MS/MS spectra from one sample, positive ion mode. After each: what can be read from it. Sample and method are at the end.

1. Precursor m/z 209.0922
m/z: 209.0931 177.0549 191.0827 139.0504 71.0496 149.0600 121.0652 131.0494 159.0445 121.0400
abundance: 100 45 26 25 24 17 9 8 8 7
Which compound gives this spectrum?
Ion formula C10H13N2O3+; adduct and structure open. Estimated probability 1.00. Retention time: 0.4 min.
Peak formulas, by exact mass: 71.0496 C4H7O+ | 121.0400 C6H5N2O+ (C4H8O2 lost) | 121.0652 C8H9O+ (C2H4N2O2 lost) | 131.0494 C9H7O+ (CH6N2O2 lost) | 139.0504 C6H7N2O2+ (C4H6O lost) | 149.0600 C9H9O2+ (CH4N2O lost) | 191.0827 C10H11N2O2+ (H2O lost) | 209.0931 precursor

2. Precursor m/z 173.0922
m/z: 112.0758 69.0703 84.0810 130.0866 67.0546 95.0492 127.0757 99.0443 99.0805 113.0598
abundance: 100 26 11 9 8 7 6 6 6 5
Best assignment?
Likely formula C7H12N2O3 ([M+H]+, ion C7H13N2O3+). Estimated probability 0.81. Retention time: 0.4 min.
Peak formulas, by exact mass: 67.0546 C5H7+ | 69.0703 C5H9+ | 84.0810 C5H10N+ (C2H3NO3 lost) | 95.0492 C6H7O+ (CH6N2O2 lost) | 99.0443 C5H7O2+ (C2H6N2O lost) | 99.0805 C6H11O+ (CH2N2O2 lost) | 112.0758 C6H10NO+ (CH3NO2 lost) | 113.0598 C6H9O2+ (CH4N2O lost) | 130.0866 C6H12NO2+ (HNCO lost)

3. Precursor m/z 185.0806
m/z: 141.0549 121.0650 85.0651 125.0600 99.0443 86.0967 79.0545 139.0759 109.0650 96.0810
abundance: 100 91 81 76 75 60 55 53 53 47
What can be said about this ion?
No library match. No confident formula. Losses from the precursor: CH2O2 to 139.0759, C2H4O2 to 125.0600, CH2O2 + H2O to 121.0650. Small ions: 141.0549 C7H9O3+, 139.0759 C8H11O2+, 125.0600 C7H9O2+, 121.0650 C8H9O+, 109.0650 C7H9O+, 99.0443 C5H7O2+, 85.0651 C5H9O+, 79.0545 C6H7+. Retention time: 0.5 min.

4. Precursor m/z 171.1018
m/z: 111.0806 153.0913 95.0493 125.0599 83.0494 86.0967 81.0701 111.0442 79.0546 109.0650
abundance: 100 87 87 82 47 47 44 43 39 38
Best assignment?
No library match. No confident formula. Losses from the precursor: H2O to 153.0913, C2H6O to 125.0599, C2H4O2 to 111.0806. Small ions: 153.0913 C9H13O2+, 125.0599 C7H9O2+, 111.0806 C7H11O+, 111.0442 C6H7O2+, 109.0650 C7H9O+, 95.0493 C6H7O+, 83.0494 C5H7O+, 81.0701 C6H9+, 79.0546 C6H7+. Retention time: 0.5 min.

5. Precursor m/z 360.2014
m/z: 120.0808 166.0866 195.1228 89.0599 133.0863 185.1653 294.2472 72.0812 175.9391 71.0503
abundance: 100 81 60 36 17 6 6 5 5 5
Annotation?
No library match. Tentative formulas, best first: C17H30NO7+ (score 0.61, explains 82%). Assuming C17H30NO7+: fragment formulas: 195.1228 C8H19O5+, 166.0866 C9H12NO2+, 133.0863 C6H13O3+, 89.0599 C4H9O2+. Retention time: 0.5 min.

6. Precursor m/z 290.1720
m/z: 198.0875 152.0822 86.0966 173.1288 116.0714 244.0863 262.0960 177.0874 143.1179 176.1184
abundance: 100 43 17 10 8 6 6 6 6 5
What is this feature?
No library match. No confident formula. Small ions: 173.1288 C8H17N2O2+, 143.1179 C7H15N2O+, 86.0966 C5H12N+. Possible markers: 86.0966 (leucine or isoleucine immonium). Retention time: 0.5 min.

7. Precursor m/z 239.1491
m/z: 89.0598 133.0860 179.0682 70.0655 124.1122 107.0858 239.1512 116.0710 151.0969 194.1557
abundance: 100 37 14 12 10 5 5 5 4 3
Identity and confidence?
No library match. No confident formula. Small ions: 133.0860 C6H13O3+, 124.1122 C8H14N+, 89.0598 C4H9O2+, 70.0655 C4H8N+. Possible markers: 133.0860 (polyethylene glycol unit), 89.0598 (polyethylene glycol unit). Retention time: 0.5 min.

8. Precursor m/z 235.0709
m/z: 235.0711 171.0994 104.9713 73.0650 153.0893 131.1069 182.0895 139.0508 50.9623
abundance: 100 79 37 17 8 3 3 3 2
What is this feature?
Best ion formula, uncertain: C11H11N2O4+. Possibly formed in the source. Retention time: 0.6 min.

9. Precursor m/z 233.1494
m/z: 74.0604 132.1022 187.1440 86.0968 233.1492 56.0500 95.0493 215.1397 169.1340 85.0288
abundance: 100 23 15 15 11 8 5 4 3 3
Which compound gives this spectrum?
Likely formula C10H20N2O4 ([M+H]+, ion C10H21N2O4+). Likely class: Carboxylic acids and derivatives. Estimated probability 0.99. Retention time: 0.6 min.
Peak formulas, by exact mass: 56.0500 C3H6N+ | 74.0604 C3H8NO+ | 86.0968 C5H12N+ | 95.0493 C6H7O+ | 132.1022 C6H14NO2+ | 187.1440 C9H19N2O2+ (CH2O2 lost) | 215.1397 C10H19N2O3+ (H2O lost) | 233.1492 precursor
Ranked candidates for C10H20N2O4 [M+H]+: Threonylleucine, CC(C)CC(NC(=O)C(N)C(C)O)C(=O)O (0.30) | Thr-Ile, CCC(C)C(NC(=O)C(N)C(C)O)C(=O)O (0.10) | not listed (0.60)

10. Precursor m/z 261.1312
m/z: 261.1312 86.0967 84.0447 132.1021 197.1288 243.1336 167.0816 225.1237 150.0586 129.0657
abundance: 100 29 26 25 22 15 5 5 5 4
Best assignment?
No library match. No confident formula. Small ions: 167.0816 C8H11N2O2+, 132.1021 C6H14NO2+, 129.0657 C5H9N2O2+, 86.0967 C5H12N+, 84.0447 C4H6NO+. Possible markers: 86.0967 (leucine or isoleucine immonium), 84.0447 (glutamate or glutamine fragment). Retention time: 0.6 min.

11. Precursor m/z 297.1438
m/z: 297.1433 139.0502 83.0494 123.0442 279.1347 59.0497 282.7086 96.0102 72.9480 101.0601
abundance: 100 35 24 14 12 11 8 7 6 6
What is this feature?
Best ion formula, uncertain: C14H21N2O5+. This scan alone may not settle the call. Estimated probability 0.74. Retention time: 0.6 min.
Peak formulas, by exact mass: 59.0497 C3H7O+ | 83.0494 C5H7O+ | 101.0601 C5H9O2+ | 123.0442 C7H7O2+ | 139.0502 C6H7N2O2+ | 279.1347 C14H19N2O4+ (H2O lost) | 297.1433 precursor

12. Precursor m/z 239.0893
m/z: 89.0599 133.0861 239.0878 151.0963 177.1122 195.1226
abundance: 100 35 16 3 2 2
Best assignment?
Likely formula C10H16O5 ([M+Na]+, ion C10H16NaO5+). This scan alone may not settle the call. Estimated probability 0.70. Retention time: 0.6 min.
Peak formulas, by exact mass: 89.0599 C4H9O2+ | 133.0861 C6H13O3+ | 239.0878 precursor

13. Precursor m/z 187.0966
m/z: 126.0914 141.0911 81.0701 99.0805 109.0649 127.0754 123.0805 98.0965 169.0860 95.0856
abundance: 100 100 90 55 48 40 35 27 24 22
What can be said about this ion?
Likely formula C9H14O4 ([M+H]+, ion C9H15O4+). Estimated probability 0.93. Retention time: 0.7 min.
Peak formulas, by exact mass: 81.0701 C6H9+ | 95.0856 C7H11+ (C2H4O4 lost) | 99.0805 C6H11O+ (C3H4O3 lost) | 109.0649 C7H9O+ (C2H6O3 lost) | 123.0805 C8H11O+ (CH2O2 + H2O lost) | 127.0754 C7H11O2+ (C2H4O2 lost) | 141.0911 C8H13O2+ (CH2O2 lost) | 169.0860 C9H13O3+ (H2O lost)

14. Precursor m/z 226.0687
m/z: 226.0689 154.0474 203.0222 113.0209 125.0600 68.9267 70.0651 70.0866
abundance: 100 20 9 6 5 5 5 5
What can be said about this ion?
Best ion formula, uncertain: C8H13NNaO5+. This scan alone may not settle the call. Estimated probability 0.85. Retention time: 0.7 min.
Peak formulas, by exact mass: 70.0651 C4H8N+ | 113.0209 C3H6NaO3+ | 125.0600 C7H9O2+ | 154.0474 C5H9NNaO3+ (C3H4O2 lost) | 226.0689 precursor

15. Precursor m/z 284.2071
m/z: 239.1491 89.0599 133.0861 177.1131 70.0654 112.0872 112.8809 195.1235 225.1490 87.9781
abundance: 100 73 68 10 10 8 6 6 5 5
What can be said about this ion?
Tentatively 3,6,9,12,15-Pentaoxaheptadecan-1-ol, CCOCCOCCOCCOCCOCCO (C12H26O6, [M+NH4]+). Likely class: Organooxygen compounds. Estimated probability 0.54. Retention time: 0.8 min.
Peak formulas, by exact mass: 89.0599 C4H9O2+ | 133.0861 C6H13O3+ | 195.1235 C8H19O5+ (C4H11NO lost) | 239.1491 C10H23O6+ (C2H7N lost)
Ranked candidates for C12H26O6 [M+NH4]+: 3,6,9,12,15-Pentaoxaheptadecan-1-ol, CCOCCOCCOCCOCCOCCO (0.54) | not listed (0.46)

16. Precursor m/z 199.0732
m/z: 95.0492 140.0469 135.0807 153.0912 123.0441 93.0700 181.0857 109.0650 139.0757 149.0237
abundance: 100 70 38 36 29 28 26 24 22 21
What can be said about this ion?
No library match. No confident formula. Small ions: 135.0807 C9H11O+, 123.0441 C7H7O2+, 109.0650 C7H9O+, 95.0492 C6H7O+, 93.0700 C7H9+. Retention time: 0.8 min.

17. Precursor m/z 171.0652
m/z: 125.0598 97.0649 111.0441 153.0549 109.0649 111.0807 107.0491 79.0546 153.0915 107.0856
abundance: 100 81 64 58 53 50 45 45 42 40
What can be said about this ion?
Likely formula C8H10O4 ([M+H]+, ion C8H11O4+). Estimated probability 0.77. Retention time: 0.8 min.
Peak formulas, by exact mass: 79.0546 C6H7+ (C2H4O4 lost) | 97.0649 C6H9O+ (C2H2O3 lost) | 107.0491 C7H7O+ (CH2O2 + H2O lost) | 109.0649 C7H9O+ (CH2O3 lost) | 111.0441 C6H7O2+ (C2H4O2 lost) | 125.0598 C7H9O2+ (CH2O2 lost) | 153.0549 C8H9O3+ (H2O lost)
Ranked candidates for C8H10O4 [M+H]+: 3,4-dihydroxyphenylglycol, OCC(O)c1ccc(O)c(O)c1 (0.07) | 1,6-dihydroxy-2-methylcyclohexa-2,4-dienecarboxylic acid, CC1=CC=CC(O)C1(O)C(=O)O (0.03) | not listed (0.90)

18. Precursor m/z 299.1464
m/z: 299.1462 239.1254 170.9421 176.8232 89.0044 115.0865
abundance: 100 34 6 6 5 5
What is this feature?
Tentatively 13-O-Acetyldecarbamoylsaxitoxin, CC(=O)OCC1N=C(N)N2CCC(O)(O)C23NC(N)=NC13 (C11H18N6O4, [M+H]+). Estimated probability 0.52. Retention time: 0.8 min.
Peak formulas, by exact mass: 115.0865 C5H11N2O+ | 239.1254 C9H15N6O2+ (C2H4O2 lost) | 299.1462 precursor
Ranked candidates for C11H18N6O4 [M+H]+: 13-O-Acetyldecarbamoylsaxitoxin, CC(=O)OCC1N=C(N)N2CCC(O)(O)C23NC(N)=NC13 (0.52) | not listed (0.48)

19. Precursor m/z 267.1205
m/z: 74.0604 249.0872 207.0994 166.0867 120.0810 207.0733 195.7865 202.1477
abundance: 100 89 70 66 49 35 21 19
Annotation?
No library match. No confident formula. Losses from the precursor: C2H4O2 to 207.0994. Small ions: 120.0810 C8H10N+, 74.0604 C3H8NO+. Possible markers: 120.0810 (phenylalanine immonium). Retention time: 0.9 min.

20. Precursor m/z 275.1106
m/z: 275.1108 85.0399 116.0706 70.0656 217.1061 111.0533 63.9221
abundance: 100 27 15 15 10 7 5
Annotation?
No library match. No confident formula. Small ions: 116.0706 C5H10NO2+, 85.0399 C3H5N2O+, 70.0656 C4H8N+. Possible markers: 70.0656 (proline immonium). Retention time: 0.9 min.

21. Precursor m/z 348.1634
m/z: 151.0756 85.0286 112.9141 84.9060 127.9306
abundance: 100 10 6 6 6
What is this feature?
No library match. Tentative formulas, best first: C19H26NO3S+ (score 0.20, explains 64%); C13H27NNaO8+ (score 0.10, explains 64%). Small ions: 151.0756 C9H11O2+, 85.0286 C4H5O2+. Retention time: 0.9 min.

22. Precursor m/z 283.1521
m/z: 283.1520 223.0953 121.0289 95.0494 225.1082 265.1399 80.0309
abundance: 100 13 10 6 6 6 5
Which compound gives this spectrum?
Best ion formula, uncertain: C13H24NaO5+. Estimated probability 0.58. Retention time: 1.0 min.
Peak formulas, by exact mass: 95.0494 C6H7O+ | 121.0289 C7H5O2+ | 223.0953 C10H16NaO4+ (C3H8O lost) | 283.1520 precursor

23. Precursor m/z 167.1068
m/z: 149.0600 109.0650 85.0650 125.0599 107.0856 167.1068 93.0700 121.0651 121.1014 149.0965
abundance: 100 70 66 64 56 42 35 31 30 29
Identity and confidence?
Ion formula C10H15O2+; adduct and structure open. Possibly formed in the source. Estimated probability 1.00. Retention time: 1.0 min.
Peak formulas, by exact mass: 85.0650 C5H9O+ (C5H6O lost) | 93.0700 C7H9+ (C3H6O2 lost) | 107.0856 C8H11+ (C2H4O2 lost) | 109.0650 C7H9O+ (C3H6O lost) | 121.0651 C8H9O+ (C2H6O lost) | 121.1014 C9H13+ (CH2O2 lost) | 125.0599 C7H9O2+ (C3H6 lost) | 149.0965 C10H13O+ (H2O lost) | 167.1068 precursor

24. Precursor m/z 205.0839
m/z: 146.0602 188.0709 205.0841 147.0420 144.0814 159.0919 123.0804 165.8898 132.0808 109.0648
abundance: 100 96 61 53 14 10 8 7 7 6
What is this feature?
Ion formula C10H14NaO3+; adduct and structure open. This ion alone may not settle the call. Some main peaks are unassigned, so the spectrum may be mixed. Retention time: 1.1 min.

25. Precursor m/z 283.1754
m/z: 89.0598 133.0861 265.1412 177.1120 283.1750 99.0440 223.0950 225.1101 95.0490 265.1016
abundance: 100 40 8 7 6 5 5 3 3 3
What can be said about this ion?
[M+H]+ of C12H26O7, probably Hexaethylene glycol, OCCOCCOCCOCCOCCOCCO. Likely class: Organooxygen compounds. Estimated probability 0.84. Retention time: 1.2 min.
Peak formulas, by exact mass: 89.0598 C4H9O2+ from *CCOCCO | 99.0440 C5H7O2+ | 133.0861 C6H13O3+ from *CCOCCOCCO | 177.1120 C8H17O4+ from *CCOCCOCCOCCO | 283.1750 precursor
Ranked candidates for C12H26O7 [M+H]+: Hexaethylene glycol, OCCOCCOCCOCCOCCOCCO (0.84) | not listed (0.16)

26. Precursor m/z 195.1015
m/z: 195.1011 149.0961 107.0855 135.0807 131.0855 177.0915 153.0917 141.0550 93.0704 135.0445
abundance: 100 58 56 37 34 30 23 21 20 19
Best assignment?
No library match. No confident formula. Losses from the precursor: H2O to 177.0915, CH2O2 to 149.0961, C2H4O2 to 135.0807, CH2O2 + H2O to 131.0855. Small ions: 153.0917 C9H13O2+, 149.0961 C10H13O+, 141.0550 C7H9O3+, 135.0807 C9H11O+, 131.0855 C10H11+, 107.0855 C8H11+, 93.0704 C7H9+. Retention time: 1.2 min.

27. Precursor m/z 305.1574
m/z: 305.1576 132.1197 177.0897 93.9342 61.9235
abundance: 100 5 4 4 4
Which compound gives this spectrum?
Ion formula C12H26NaO7+; adduct and structure open. This ion alone may not settle the call. Retention time: 1.2 min.

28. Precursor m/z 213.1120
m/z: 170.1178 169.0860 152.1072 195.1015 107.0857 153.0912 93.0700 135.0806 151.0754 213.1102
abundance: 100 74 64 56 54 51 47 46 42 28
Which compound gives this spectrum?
Ion formula C11H17O4+; adduct and structure open. Estimated probability 0.99. Retention time: 1.2 min.
Peak formulas, by exact mass: 93.0700 C7H9+ | 107.0857 C8H11+ | 135.0806 C9H11O+ (C2H6O3 lost) | 151.0754 C9H11O2+ (C2H6O2 lost) | 153.0912 C9H13O2+ (C2H4O2 lost) | 169.0860 C9H13O3+ (C2H4O lost) | 195.1015 C11H15O3+ (H2O lost) | 213.1102 precursor

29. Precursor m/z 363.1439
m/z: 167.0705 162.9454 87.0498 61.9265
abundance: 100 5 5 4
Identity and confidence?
Best ion formula, uncertain: C19H23O7+. Estimated probability 0.83. Retention time: 1.2 min.
Peak formulas, by exact mass: 167.0705 C9H11O3+

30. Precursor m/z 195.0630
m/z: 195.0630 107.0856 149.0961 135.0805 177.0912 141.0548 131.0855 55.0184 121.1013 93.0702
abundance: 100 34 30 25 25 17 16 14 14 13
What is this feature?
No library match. No confident formula. Small ions: 141.0548 C7H9O3+, 93.0702 C7H9+, 55.0184 C3H3O+. Retention time: 1.3 min.

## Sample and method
Organism: Homo sapiens
Instrument: Q Exactive
Study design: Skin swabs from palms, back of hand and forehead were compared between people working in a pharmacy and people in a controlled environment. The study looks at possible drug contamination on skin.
Material: skin swab
Dataset: Pharm vs Control Skin study
Keywords: Skin, Metabolomics, Drugs
MassIVE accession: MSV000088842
